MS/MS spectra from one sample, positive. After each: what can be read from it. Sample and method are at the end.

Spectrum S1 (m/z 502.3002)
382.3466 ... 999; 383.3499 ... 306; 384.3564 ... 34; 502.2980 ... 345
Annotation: Best ion formula, uncertain: C27H45NNaO4S+. This ion alone may not settle the call. Eluted at 4.5 min.

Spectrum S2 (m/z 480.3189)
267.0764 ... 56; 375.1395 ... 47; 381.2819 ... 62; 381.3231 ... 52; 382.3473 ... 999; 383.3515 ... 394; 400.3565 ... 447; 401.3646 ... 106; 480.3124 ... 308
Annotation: C27H46NO4S+; most likely C27H45NO4S as [M+H]+. No structure assigned. Eluted at 4.4 min.

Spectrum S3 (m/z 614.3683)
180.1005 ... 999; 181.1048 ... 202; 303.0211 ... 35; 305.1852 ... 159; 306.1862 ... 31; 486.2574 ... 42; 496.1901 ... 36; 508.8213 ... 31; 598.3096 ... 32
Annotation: Best ion formula, uncertain: C33H49N4O7+. The selected precursor is its M+1 isotope peak. Confidence 0.56. Eluted at 4.6 min.

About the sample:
Species: Homo sapiens
Instrument: maXis
Preparation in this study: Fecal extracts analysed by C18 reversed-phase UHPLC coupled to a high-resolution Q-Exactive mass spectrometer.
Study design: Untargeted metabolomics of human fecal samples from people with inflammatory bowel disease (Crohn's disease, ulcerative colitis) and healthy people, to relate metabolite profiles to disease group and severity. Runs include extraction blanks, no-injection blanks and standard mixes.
Material: feces
Clinical group: healthy
Dataset: IBD Severity Part 2 Human Samples
Tags: Human, IBD, Fecal, Serum
